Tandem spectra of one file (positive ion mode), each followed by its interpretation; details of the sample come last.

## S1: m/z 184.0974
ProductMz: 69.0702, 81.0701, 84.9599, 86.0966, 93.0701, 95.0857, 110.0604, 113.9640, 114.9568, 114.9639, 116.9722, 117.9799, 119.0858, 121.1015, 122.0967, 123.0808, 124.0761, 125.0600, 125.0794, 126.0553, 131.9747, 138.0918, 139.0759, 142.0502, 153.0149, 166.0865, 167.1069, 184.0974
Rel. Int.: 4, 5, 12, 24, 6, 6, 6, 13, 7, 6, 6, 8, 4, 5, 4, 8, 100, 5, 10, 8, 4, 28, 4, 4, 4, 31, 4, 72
ann: -, C6H9+, -, C5H12N+ (C4H2O3 lost), C7H9+ (C2H5NO3 lost), C7H11+ (C2H3NO3 lost), C6H8NO+ (C3H6O2 lost), -, -, -, -, -, -, -, C8H12N+ (CH2O3 lost), C8H11O+ (CH3NO2 lost), C7H10NO+ (C2H4O2 lost), C7H9O2+ (C2H5NO lost), -, C6H8NO2+ (C3H6O lost), -, C8H12NO+ (CH2O2 lost), -, -, -, C9H12NO2+ (H2O lost), -, precursor
-> Likely formula C9H13NO3 ([M+H]+, ion C9H14NO3+). Confidence 0.85. Observed at 2.5 min.
Structure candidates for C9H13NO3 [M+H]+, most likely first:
CC1(C)OC(=O)C2C(=O)NCCC21: 0.07
O=C(O)CC12CCCN1C(=O)CC2 (in silico): 0.04
not listed: 0.89

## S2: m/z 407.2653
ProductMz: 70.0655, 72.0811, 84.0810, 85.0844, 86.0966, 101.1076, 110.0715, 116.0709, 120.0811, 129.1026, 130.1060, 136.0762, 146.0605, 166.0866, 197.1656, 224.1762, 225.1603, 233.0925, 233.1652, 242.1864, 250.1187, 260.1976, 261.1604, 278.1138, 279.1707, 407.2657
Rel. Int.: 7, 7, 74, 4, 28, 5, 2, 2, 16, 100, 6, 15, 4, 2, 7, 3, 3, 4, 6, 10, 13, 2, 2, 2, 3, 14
ann: C4H8N+, C4H10N+, C5H10N+, -, C5H12N+, C5H13N2+, -, -, C8H10N+, C6H13N2O+, -, C8H10NO+, C9H8NO+, -, C11H21N2O+, -, -, -, C14H21N2O+, C12H24N3O2+, C12H16N3O3+, -, -, -, -, precursor
-> Likely formula C21H34N4O4 ([M+H]+, ion C21H35N4O4+). Likely class: Polypeptides. Confidence 0.98. Observed at 2.4 min.
Structure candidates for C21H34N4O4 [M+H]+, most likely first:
Lys-Leu-Phe, CC(C)CC(NC(=O)C(N)CCCCN)C(=O)NC(Cc1ccccc1)C(=O)O: 0.17
Lys-Ile-Phe, CCC(C)C(NC(=O)C(N)CCCCN)C(=O)NC(Cc1ccccc1)C(=O)O: 0.12
Leu-Lys-Phe, CC(C)CC(N)C(=O)NC(CCCCN)C(=O)NC(Cc1ccccc1)C(=O)O: 0.05
not listed: 0.66

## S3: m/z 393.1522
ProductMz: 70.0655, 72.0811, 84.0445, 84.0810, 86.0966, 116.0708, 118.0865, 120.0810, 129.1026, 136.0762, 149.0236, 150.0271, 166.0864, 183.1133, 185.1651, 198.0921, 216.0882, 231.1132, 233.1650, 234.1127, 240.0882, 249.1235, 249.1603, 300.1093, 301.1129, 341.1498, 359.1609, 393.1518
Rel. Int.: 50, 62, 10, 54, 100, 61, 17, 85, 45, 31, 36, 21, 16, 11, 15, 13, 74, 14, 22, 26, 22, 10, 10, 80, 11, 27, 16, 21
ann: C4H8N+, C4H10N+, C4H6NO+, C5H10N+, C5H12N+, C5H10NO2+, C5H12NO2+, C8H10N+, C6H13N2O+, C8H10NO+, C8H5O3+, -, C9H12NO2+, C9H15N2O2+, -, C13H12NO+, C10H10N5O+, C13H15N2O2+, C14H21N2O+, C13H16NO3+, C12H10N5O+, C13H17N2O3+, C14H21N2O2+, C14H14N5O3+ (C2H7NO3 lost), -, -, -, precursor
-> Tentative composition C16H21N6O6+. Confidence 0.61. Observed at 2.4 min.
Structure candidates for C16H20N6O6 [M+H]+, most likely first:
COC(=O)NC(C(=O)OC)C(O)Cc1c(C)nc2n(C)c3nc[nH]c3c(=O)n12: 0.52
not listed: 0.48

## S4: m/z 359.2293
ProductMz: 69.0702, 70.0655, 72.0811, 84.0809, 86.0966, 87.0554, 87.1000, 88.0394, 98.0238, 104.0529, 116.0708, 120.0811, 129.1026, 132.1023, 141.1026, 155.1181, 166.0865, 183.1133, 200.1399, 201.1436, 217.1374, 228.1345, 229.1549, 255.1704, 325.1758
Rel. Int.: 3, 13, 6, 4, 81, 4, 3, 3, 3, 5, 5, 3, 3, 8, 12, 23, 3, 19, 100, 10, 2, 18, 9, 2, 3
ann: -, C4H8N+, C4H10N+, C5H10N+, C5H12N+, C3H7N2O+, -, -, -, -, C5H10NO2+, -, -, C6H14NO2+, C7H13N2O+, C8H15N2O+, -, C9H15N2O2+, C9H18N3O2+, -, -, C10H18N3O3+, C11H21N2O3+, -, -
-> Tentatively Asn-Leu-Ile, CCC(C)C(NC(=O)C(CC(C)C)NC(=O)C(N)CC(N)=O)C(=O)O or a related isomer (C16H30N4O5, [M+H]+). Likely class: Polypeptides. Confidence 0.52. Observed at 2.4 min.

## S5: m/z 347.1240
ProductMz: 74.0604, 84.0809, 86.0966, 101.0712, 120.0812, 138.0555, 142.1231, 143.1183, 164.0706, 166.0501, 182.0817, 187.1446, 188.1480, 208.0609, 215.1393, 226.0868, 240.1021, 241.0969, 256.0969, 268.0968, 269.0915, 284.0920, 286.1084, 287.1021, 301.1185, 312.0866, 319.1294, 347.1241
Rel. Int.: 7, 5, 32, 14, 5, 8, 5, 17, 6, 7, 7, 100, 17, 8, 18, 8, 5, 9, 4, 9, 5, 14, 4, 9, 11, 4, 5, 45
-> Tentative composition C17H19N2O6+. Observed at 2.5 min.

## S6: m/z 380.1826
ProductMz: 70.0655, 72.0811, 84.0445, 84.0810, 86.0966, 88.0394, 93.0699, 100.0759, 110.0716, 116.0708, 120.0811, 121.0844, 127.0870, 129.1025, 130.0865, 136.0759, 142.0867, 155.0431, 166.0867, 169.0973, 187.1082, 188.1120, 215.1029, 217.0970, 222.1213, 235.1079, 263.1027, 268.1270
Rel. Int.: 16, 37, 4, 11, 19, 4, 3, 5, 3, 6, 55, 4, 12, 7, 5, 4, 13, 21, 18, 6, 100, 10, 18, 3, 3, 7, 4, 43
ann: C4H8N+, C4H10N+, C4H6NO+, C5H10N+, C5H12N+, -, -, C5H10NO+, -, C5H10NO2+, C8H10N+, -, C6H11N2O+, C6H13N2O+, C6H12NO2+, C8H10NO+, C7H12NO2+, -, C9H12NO2+, C8H13N2O2+, C8H15N2O3+, -, C9H15N2O4+, -, -, C12H15N2O3+, C13H15N2O4+, -
-> Tentatively Asp-Val-Phe, CC(C)C(NC(=O)C(N)CC(=O)O)C(=O)NC(Cc1ccccc1)C(=O)O or a related isomer (C18H25N3O6, [M+H]+). Likely class: Polypeptides. Confidence 0.65. Observed at 2.5 min.
Structure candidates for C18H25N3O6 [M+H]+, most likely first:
Asp-Val-Phe, CC(C)C(NC(=O)C(N)CC(=O)O)C(=O)NC(Cc1ccccc1)C(=O)O: 0.65
not listed: 0.35

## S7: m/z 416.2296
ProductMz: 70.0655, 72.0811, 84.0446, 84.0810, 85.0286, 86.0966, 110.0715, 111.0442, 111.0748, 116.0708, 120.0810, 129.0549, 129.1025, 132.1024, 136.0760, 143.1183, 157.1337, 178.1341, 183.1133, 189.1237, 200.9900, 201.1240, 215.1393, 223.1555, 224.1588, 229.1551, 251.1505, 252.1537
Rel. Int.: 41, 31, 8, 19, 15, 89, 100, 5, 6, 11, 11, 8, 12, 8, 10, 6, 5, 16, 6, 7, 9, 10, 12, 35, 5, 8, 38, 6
ann: C4H8N+, C4H10N+, C4H6NO+, C5H10N+, C4H5O2+, C5H12N+, C5H8N3+, C6H7O2+, -, C5H10NO2+, C8H10N+, C6H9O3+, C6H13N2O+, C6H14NO2+, C8H10NO+, C7H15N2O+, C8H17N2O+, C10H16N3+, C9H15N2O2+, C8H17N2O3+, -, C9H17N2O3+, C10H19N2O3+, C11H19N4O+, -, C11H21N2O3+, C12H19N4O2+, -
-> Tentatively CC(C)CC(NC(=O)C(N)Cc1cnc[nH]1)C(=O)NC(Cc1ccccc1)C(=O)O or a related isomer (C21H29N5O4, [M+H]+). Likely class: Polypeptides. Confidence 0.52. Observed at 2.4 min.
Structure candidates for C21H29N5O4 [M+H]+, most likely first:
CC(C)CC(NC(=O)C(N)Cc1cnc[nH]1)C(=O)NC(Cc1ccccc1)C(=O)O: 0.13
CC(C)CC(N)C(=O)NC(Cc1cnc[nH]1)C(=O)NC(Cc1ccccc1)C(=O)O: 0.09
CCC(C)C(NC(=O)C(N)Cc1cnc[nH]1)C(=O)NC(Cc1ccccc1)C(=O)O: 0.06
not listed: 0.72

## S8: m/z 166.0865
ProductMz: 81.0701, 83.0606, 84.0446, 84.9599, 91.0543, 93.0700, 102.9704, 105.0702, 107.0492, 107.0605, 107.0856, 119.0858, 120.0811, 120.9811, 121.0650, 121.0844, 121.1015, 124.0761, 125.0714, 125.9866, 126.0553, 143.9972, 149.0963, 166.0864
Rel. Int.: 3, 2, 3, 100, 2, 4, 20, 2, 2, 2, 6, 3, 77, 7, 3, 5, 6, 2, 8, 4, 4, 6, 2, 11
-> Composition C9H12NO2+; not identified further. May be an in-source fragment. Some main peaks are unassigned, so the spectrum may be mixed. Observed at 2.4 min.

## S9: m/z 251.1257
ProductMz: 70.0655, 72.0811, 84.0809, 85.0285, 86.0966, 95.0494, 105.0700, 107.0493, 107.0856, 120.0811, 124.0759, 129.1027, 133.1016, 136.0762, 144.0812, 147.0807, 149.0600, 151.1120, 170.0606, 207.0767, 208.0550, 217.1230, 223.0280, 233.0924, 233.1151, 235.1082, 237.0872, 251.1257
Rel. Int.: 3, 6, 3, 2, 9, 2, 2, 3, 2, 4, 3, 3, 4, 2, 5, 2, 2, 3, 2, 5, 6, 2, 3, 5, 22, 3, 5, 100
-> Precursor loses H2O to 233.1151. Fragments with one fitting formula: 151.1120 C10H15O+, 144.0812 C10H10N+, 129.1027 C6H13N2O+, 120.0811 C8H10N+, 107.0856 C8H11+, 95.0494 C6H7O+, 86.0966 C5H12N+, 85.0285 C4H5O2+, 84.0809 C5H10N+, 72.0811 C4H10N+, 70.0655 C4H8N+. Possible markers: 120.0811 (phenylalanine immonium), 86.0966 (leucine or isoleucine immonium), 84.0809 (lysine or pipecolate immonium). Ranked ion formulas (unconfirmed): C10H15N6O2+ (61% of fragment height). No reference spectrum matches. Observed at 2.4 min.

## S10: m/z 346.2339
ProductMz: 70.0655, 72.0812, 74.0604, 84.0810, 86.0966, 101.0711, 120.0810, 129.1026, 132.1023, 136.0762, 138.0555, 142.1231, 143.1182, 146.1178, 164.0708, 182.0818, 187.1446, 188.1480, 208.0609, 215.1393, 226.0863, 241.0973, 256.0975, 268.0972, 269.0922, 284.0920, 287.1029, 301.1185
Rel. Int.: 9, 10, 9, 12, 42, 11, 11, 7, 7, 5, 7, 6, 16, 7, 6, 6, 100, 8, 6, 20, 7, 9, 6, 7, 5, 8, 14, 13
ann: C4H8N+, C4H10N+, C3H8NO+, C5H10N+, C5H12N+, C4H9N2O+, C8H10N+, C6H13N2O+, C6H14NO2+, C8H10NO+, C7H8NO2+, C8H16NO+, C7H15N2O+, C7H16NO2+, C9H10NO2+, C9H12NO3+, C9H19N2O2+, -, -, C10H19N2O3+, -, -, -, -, -, -, -, -
-> Likely formula C16H31N3O5 ([M+H]+, ion C16H32N3O5+). A better scan would help confirm this. Confidence 0.78. Observed at 2.4 min.

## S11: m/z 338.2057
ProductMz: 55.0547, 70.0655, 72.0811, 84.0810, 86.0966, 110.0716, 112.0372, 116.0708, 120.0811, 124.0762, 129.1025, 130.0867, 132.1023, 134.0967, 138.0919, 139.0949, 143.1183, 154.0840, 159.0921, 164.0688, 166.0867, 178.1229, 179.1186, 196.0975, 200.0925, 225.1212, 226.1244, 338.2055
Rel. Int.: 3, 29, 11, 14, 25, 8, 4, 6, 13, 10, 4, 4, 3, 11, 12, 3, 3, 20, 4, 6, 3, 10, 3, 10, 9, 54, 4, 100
ann: C4H7+, C4H8N+, C4H10N+, C5H10N+, C5H12N+, C5H8N3+, C3H7NNaO2+, C5H10NO2+, C8H10N+, C7H10NO+, C6H13N2O+, C6H12NO2+, C6H14NO2+, C9H12N+, C8H12NO+, -, C7H15N2O+, C6H13NNaO2+, C10H11N2+, C7H11NNaO2+, C9H12NO2+, C11H16NO+, C10H15N2O+, C10H14NO3+, C9H14NO4+, C9H18N2NaO3+, -, precursor
-> Likely formula C15H29N3O4 ([M+Na]+, ion C15H29N3NaO4+). Confidence 0.89. Observed at 2.5 min.

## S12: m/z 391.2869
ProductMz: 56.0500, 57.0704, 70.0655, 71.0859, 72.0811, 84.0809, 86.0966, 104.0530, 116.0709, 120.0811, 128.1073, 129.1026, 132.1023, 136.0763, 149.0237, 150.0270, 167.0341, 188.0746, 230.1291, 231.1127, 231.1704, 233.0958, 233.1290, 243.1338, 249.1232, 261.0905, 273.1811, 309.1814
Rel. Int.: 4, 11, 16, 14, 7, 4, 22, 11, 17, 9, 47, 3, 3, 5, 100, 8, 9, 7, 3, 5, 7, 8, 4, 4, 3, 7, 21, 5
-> Fragments with one fitting formula: 136.0763 C8H10NO+, 128.1073 C7H14NO+, 120.0811 C8H10N+, 116.0709 C5H10NO2+, 86.0966 C5H12N+, 72.0811 C4H10N+, 71.0859 C5H11+, 70.0655 C4H8N+, 57.0704 C4H9+. Possible markers: 86.0966 (leucine or isoleucine immonium), 70.0655 (proline immonium). Formula: undetermined. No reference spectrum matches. Observed at 2.5 min.

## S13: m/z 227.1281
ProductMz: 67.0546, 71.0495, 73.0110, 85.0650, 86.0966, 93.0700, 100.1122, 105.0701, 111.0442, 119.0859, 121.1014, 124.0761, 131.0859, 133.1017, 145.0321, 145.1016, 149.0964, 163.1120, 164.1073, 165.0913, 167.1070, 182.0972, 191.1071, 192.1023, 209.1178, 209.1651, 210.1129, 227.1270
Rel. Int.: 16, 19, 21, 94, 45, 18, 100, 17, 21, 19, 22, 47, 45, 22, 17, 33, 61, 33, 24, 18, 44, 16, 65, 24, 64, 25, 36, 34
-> Precursor loses H2O to 209.1178, 2 H2O to 191.1071, C2H4O2 to 167.1070, CH2O2 + H2O to 163.1120. Fragments with one fitting formula: 164.1073 C10H14NO+, 163.1120 C11H15O+, 149.0964 C10H13O+, 133.1017 C10H13+, 121.1014 C9H13+, 119.0859 C9H11+, 111.0442 C6H7O2+, 105.0701 C8H9+, 93.0700 C7H9+, 86.0966 C5H12N+, 85.0650 C5H9O+, 71.0495 C4H7O+, 67.0546 C5H7+. Possible markers: 86.0966 (leucine or isoleucine immonium). Formula: undetermined. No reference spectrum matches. Observed at 2.5 min.

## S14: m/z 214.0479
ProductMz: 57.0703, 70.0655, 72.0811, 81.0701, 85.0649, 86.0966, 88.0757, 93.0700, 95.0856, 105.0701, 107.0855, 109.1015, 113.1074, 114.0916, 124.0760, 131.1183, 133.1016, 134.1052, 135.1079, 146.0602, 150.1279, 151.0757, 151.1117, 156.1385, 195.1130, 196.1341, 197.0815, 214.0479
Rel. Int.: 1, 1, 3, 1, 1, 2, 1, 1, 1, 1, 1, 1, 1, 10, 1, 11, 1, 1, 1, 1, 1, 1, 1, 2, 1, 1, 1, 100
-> Composition C10H9NNaO3+; not identified further. Another ion of the same compound would help confirm this. Observed at 2.4 min.

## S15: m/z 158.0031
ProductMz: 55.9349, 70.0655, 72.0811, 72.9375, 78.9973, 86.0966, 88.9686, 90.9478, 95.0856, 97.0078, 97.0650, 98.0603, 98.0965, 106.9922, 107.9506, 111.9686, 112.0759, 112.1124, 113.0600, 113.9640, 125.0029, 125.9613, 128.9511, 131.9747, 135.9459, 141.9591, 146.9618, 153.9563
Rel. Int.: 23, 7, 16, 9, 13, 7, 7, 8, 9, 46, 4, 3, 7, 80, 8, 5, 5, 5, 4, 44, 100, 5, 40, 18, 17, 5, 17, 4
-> Formula: undetermined. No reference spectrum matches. Observed at 2.5 min.

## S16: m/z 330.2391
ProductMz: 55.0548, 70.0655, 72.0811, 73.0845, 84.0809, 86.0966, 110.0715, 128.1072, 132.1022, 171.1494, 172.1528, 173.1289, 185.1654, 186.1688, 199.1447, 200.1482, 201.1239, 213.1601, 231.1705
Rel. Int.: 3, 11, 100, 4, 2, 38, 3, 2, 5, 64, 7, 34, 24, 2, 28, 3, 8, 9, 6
ann: -, C4H8N+, C4H10N+, -, -, C5H12N+, -, -, C6H14NO2+, C9H19N2O+, -, C8H17N2O2+, C10H21N2O+, -, C10H19N2O2+, -, C9H17N2O3+, C11H21N2O2+, C11H23N2O3+ (C5H9NO lost)
-> Likely formula C16H31N3O4 ([M+H]+, ion C16H32N3O4+). Confidence 0.96. Observed at 2.4 min.
Structure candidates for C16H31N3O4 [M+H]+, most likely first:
Val-Val-Leu, CC(C)CC(NC(=O)C(NC(=O)C(N)C(C)C)C(C)C)C(=O)O: 0.29
Val-Val-Ile, CCC(C)C(NC(=O)C(NC(=O)C(N)C(C)C)C(C)C)C(=O)O: 0.18
not listed: 0.53

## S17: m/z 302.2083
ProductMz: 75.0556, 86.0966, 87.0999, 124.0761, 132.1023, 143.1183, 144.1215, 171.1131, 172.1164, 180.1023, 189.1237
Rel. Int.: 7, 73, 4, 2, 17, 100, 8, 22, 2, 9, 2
ann: C2H7N2O+, C5H12N+, -, -, C6H14NO2+, C7H15N2O+, -, C8H15N2O2+, -, -, -
-> Tentatively Gly-Leu-Ile, CCC(C)C(NC(=O)C(CC(C)C)NC(=O)CN)C(=O)O or a related isomer (C14H27N3O4, [M+H]+). Confidence 0.50. Observed at 2.5 min.
Structure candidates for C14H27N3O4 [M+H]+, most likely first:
Gly-Ile-Ile, CCC(C)C(NC(=O)C(NC(=O)CN)C(C)CC)C(=O)O: 0.17
Gly-Leu-Ile, CCC(C)C(NC(=O)C(CC(C)C)NC(=O)CN)C(=O)O: 0.05
Gly-Ile-Leu, CCC(C)C(NC(=O)CN)C(=O)NC(CC(C)C)C(=O)O: 0.04
not listed: 0.74

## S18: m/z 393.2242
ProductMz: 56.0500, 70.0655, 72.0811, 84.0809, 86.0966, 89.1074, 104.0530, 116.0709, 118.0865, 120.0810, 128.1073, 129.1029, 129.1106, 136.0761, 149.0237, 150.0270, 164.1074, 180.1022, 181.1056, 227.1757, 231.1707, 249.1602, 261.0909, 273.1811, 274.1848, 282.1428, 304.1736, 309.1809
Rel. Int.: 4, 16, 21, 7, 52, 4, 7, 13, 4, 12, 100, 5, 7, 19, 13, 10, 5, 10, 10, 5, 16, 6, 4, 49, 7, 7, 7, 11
ann: C3H6N+, C4H8N+, C4H10N+, C5H10N+, C5H12N+, -, -, C5H10NO2+, -, C8H10N+, C7H14NO+, C6H13N2O+, -, C8H10NO+, C8H5O3+, -, C10H14NO+, C10H14NO2+, -, C12H23N2O2+, C11H23N2O3+, C14H21N2O2+, -, C13H25N2O4+, -, -, -, C16H25N2O4+ (CH8O4 lost)
-> Likely formula C17H32N2O8 ([M+H]+, ion C17H33N2O8+). A better scan would help confirm this. Confidence 0.78. Observed at 2.5 min.

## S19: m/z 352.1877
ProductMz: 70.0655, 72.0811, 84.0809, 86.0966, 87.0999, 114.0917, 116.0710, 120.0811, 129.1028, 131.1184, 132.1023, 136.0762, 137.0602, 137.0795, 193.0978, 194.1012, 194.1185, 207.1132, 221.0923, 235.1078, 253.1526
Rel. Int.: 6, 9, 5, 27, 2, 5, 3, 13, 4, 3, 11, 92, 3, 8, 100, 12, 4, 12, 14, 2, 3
ann: C4H8N+, C4H10N+, C5H10N+, C5H12N+, -, C6H12NO+, -, C8H10N+, -, -, C6H14NO2+, C8H10NO+, -, -, C10H13N2O2+, -, C11H16NO2+, C11H15N2O2+, C11H13N2O3+, -, -
-> Tentatively Gly-Tyr-Ile, CCC(C)C(NC(=O)C(Cc1ccc(O)cc1)NC(=O)CN)C(=O)O or a related isomer (C17H25N3O5, [M+H]+). Confidence 0.51. Observed at 2.4 min.
Structure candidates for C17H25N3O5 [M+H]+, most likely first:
Gly-Tyr-Leu, CC(C)CC(NC(=O)C(Cc1ccc(O)cc1)NC(=O)CN)C(=O)O: 0.23
Gly-Tyr-Ile, CCC(C)C(NC(=O)C(Cc1ccc(O)cc1)NC(=O)CN)C(=O)O: 0.17
not listed: 0.60

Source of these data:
Species: Homo sapiens
MS platform: Q Exactive
Preparation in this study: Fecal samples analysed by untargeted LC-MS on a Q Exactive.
Material: feces
Clinical group: inflammatory bowel disease
Dataset: IBD Stool Samples Metabolomics
Accession: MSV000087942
